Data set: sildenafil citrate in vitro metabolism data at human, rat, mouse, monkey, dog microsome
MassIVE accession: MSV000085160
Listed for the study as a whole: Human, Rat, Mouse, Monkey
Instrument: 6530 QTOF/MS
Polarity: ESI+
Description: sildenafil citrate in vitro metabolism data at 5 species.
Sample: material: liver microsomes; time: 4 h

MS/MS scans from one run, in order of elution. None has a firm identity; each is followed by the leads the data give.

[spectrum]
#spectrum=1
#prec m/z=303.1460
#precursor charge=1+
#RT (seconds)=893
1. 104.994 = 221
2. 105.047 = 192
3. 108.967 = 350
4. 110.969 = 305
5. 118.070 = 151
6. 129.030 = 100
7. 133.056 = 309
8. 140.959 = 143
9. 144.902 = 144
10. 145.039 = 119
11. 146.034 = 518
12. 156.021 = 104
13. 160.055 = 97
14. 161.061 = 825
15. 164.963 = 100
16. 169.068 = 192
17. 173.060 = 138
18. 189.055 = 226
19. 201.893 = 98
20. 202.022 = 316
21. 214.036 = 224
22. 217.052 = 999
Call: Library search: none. No formula scored well.

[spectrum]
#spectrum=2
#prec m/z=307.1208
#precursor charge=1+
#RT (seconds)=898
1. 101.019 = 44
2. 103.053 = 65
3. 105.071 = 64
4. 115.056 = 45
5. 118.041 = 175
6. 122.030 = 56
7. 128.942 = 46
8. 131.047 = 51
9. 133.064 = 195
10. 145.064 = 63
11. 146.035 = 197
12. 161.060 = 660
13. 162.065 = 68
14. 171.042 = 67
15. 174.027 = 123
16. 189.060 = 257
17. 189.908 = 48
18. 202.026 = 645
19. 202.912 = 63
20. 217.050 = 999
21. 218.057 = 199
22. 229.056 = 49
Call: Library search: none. No formula scored well. Low-mass fragments fit 146.035 C7H4N3O+, 118.041 C6H4N3+.

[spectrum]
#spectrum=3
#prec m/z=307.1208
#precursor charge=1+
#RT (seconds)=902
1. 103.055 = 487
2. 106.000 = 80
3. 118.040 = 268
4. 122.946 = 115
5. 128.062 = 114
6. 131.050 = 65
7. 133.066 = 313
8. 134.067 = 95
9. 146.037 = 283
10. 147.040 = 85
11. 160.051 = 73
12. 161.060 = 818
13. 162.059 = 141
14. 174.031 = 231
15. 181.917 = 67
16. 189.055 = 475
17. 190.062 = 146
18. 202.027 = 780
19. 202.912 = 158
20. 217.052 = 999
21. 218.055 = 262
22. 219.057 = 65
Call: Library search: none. No formula scored well. Low-mass fragments fit 118.040 C6H4N3+, 103.055 C8H7+.

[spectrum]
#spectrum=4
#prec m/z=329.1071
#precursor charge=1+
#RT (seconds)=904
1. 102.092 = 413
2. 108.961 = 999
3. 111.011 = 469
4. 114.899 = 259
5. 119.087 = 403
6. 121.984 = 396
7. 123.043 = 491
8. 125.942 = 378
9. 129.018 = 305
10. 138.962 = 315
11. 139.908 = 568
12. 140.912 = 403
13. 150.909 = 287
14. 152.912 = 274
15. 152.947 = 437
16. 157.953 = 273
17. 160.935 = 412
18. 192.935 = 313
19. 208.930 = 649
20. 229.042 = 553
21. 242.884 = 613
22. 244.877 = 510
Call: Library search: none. No formula scored well. Low-mass fragments fit 129.018 C5H5O4+, 102.092 C5H12NO+.

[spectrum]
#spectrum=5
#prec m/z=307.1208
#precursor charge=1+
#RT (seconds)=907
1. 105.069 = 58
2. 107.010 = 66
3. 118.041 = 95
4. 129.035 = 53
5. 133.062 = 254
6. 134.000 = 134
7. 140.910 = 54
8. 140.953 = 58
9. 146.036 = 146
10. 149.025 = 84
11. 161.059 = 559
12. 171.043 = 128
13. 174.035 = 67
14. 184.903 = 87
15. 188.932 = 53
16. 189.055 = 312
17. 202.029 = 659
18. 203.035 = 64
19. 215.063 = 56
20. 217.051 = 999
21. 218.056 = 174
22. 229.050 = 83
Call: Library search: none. Ranked ion formulas (unconfirmed): C17H15N4O2+ (score 0.09, explains 39%).

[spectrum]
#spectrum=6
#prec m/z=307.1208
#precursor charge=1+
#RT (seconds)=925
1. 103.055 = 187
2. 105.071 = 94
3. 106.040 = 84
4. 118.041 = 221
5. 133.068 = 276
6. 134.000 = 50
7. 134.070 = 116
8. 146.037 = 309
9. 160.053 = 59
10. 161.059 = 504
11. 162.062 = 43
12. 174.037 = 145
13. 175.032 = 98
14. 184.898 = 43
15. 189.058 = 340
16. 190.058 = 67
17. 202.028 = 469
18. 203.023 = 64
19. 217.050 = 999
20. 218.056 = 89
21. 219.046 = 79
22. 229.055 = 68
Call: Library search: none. No formula scored well. Low-mass fragments fit 106.040 C5H4N3+, 103.055 C8H7+.

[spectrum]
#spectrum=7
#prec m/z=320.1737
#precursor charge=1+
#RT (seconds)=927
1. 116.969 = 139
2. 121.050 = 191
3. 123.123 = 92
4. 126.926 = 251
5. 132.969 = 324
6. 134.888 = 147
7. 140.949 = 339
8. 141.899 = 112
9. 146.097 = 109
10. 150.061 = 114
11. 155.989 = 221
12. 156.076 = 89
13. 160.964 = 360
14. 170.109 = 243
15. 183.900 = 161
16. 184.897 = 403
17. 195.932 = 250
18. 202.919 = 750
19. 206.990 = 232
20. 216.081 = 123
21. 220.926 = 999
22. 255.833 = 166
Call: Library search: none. No formula scored well. Low-mass fragments fit 146.097 C10H12N+.

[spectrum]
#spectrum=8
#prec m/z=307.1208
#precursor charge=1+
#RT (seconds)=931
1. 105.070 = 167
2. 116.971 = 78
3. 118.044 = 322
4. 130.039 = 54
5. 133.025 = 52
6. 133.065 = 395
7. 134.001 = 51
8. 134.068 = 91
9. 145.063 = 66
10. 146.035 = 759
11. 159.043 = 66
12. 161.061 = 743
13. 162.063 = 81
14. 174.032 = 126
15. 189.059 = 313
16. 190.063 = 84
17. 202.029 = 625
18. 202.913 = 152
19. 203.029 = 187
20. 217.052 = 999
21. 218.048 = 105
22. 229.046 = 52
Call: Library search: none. Ranked ion formulas (unconfirmed): C17H15N4O2+ (score 0.22, explains 52%). Low-mass fragments fit 105.070 C8H9+.

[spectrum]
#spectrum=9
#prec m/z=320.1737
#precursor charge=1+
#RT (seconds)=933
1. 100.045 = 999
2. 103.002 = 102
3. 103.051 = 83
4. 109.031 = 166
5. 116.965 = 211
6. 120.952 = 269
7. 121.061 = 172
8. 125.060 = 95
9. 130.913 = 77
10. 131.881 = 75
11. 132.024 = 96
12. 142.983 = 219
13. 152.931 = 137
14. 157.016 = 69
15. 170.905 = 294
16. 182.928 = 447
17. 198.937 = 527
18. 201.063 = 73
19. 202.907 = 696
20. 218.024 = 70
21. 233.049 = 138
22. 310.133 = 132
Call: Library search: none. No formula scored well. Low-mass fragments fit 125.060 C7H9O2+, 103.051 C3H7N2O2+.

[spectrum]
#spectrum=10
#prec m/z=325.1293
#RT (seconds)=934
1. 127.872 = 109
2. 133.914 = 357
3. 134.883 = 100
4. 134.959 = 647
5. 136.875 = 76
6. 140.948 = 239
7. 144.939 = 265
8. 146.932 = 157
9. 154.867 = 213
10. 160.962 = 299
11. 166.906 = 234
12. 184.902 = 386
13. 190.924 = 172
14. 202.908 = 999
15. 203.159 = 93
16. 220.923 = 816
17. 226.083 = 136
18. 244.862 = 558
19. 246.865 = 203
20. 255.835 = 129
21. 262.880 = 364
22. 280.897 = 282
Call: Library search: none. No formula scored well.

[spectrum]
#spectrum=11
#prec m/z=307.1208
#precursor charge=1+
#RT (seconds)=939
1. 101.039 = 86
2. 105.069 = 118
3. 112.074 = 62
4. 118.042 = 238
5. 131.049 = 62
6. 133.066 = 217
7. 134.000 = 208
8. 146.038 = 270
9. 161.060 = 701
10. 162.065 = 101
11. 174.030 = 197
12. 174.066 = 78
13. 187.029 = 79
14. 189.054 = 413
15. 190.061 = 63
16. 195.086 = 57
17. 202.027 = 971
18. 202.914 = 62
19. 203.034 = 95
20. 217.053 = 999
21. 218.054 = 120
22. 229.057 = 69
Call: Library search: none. No formula scored well. Low-mass fragments fit 101.039 C8H5+.

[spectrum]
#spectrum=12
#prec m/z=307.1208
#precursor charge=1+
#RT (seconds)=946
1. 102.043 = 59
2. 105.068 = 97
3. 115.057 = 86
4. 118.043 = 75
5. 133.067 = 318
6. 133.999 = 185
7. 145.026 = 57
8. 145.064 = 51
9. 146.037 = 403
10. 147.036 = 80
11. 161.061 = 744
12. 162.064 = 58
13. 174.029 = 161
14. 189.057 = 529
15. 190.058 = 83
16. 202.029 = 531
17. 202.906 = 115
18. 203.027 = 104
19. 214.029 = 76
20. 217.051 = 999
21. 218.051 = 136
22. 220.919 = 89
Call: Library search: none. Ranked ion formulas (unconfirmed): C17H15N4O2+ (score 0.16, explains 47%).

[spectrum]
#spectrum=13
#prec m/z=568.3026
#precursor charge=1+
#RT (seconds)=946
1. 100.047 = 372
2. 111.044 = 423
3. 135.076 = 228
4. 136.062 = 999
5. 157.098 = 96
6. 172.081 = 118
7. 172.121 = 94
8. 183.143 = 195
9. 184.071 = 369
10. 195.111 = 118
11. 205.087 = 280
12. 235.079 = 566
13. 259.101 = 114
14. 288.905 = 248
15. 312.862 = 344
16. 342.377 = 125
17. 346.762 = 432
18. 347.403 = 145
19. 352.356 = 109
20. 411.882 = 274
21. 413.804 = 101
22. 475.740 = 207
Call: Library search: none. No formula scored well. Low-mass fragments fit 157.098 C7H13N2O2+, 136.062 C5H6N5+.

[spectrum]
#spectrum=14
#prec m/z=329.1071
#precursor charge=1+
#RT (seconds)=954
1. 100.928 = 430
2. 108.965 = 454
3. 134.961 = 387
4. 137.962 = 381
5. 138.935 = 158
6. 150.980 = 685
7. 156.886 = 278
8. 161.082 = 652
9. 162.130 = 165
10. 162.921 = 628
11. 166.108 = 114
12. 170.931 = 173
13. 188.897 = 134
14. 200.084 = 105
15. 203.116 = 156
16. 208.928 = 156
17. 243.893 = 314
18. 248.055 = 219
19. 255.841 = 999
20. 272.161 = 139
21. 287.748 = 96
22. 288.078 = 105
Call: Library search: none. No formula scored well. Low-mass fragments fit 166.108 C6H16NO4+, 161.082 C7H13O4+.

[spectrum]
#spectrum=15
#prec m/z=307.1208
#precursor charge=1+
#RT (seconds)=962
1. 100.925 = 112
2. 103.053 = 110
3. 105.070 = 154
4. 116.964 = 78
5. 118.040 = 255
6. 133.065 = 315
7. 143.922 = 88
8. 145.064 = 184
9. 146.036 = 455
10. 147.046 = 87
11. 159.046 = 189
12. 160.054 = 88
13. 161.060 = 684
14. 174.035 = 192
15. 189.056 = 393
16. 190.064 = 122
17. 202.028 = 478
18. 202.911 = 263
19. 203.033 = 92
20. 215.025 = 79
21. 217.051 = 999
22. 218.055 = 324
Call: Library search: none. No formula scored well. Low-mass fragments fit 118.040 C6H4N3+, 105.070 C8H9+.

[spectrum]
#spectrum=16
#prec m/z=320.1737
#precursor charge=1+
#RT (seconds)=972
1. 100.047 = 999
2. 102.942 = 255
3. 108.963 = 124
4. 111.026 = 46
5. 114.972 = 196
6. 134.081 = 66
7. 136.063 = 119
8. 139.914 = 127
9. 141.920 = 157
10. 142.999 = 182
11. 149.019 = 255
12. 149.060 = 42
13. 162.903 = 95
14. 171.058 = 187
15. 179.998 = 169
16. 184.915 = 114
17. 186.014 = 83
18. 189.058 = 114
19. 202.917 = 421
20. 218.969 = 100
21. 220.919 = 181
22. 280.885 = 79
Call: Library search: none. No formula scored well. Low-mass fragments fit 136.063 C5H6N5+, 134.081 C5H12NO3+.

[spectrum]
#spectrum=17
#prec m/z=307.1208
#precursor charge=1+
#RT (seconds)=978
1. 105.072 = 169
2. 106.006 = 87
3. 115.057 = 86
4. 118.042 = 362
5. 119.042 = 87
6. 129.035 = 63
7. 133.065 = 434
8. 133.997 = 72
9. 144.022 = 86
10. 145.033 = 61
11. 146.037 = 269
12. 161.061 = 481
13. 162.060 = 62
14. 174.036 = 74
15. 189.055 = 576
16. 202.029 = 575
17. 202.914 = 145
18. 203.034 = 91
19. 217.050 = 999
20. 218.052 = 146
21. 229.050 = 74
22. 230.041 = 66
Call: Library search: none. No formula scored well. Precursor loses C6H10O4 to 161.061. Low-mass fragments fit 133.065 C9H9O+.

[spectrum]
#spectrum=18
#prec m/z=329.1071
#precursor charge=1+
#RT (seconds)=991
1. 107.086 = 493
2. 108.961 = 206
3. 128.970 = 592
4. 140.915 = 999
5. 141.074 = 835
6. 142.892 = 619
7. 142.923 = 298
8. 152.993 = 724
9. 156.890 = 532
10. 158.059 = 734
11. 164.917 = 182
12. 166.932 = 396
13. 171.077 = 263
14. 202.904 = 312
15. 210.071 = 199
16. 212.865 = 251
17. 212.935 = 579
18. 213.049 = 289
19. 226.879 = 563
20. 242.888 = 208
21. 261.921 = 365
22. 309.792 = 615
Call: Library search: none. No formula scored well. Low-mass fragments fit 171.077 C7H11N2O3+, 107.086 C8H11+.

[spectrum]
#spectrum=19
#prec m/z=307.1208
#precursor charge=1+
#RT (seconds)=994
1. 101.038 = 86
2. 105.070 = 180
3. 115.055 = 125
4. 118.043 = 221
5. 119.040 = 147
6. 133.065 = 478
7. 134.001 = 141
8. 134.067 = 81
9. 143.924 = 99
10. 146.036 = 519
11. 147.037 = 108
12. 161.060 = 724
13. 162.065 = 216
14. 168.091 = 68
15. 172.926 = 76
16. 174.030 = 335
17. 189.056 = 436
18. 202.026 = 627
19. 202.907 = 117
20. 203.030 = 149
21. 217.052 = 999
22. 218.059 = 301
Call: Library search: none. No formula scored well. Low-mass fragments fit 115.055 C9H7+, 105.070 C8H9+.

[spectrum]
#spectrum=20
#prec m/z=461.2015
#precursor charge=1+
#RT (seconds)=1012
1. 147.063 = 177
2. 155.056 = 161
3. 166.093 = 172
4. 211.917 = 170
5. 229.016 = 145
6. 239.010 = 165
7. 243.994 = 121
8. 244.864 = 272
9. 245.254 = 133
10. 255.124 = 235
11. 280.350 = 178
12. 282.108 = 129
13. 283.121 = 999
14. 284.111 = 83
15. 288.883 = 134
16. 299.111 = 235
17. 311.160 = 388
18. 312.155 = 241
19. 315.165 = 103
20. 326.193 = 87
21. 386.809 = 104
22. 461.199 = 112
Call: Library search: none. No formula scored well.

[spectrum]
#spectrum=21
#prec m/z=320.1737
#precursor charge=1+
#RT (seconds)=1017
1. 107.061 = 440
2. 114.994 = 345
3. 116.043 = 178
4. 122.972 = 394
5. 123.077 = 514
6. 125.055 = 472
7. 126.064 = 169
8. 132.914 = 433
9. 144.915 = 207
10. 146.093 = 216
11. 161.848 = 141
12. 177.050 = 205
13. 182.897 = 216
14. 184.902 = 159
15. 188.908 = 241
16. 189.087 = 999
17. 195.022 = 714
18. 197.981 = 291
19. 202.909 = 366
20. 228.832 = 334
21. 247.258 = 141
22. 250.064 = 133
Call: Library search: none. No formula scored well. Low-mass fragments fit 146.093 C5H12N3O2+, 107.061 C6H7N2+.

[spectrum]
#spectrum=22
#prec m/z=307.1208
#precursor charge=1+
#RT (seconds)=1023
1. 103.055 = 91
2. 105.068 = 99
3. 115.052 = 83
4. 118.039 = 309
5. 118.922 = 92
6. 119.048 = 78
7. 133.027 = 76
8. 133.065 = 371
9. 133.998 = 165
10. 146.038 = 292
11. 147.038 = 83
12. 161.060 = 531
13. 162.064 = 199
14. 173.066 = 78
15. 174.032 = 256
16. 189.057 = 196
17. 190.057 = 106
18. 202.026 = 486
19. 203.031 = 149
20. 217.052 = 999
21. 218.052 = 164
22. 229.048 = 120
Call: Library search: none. No formula scored well. Low-mass fragments fit 103.055 C8H7+.
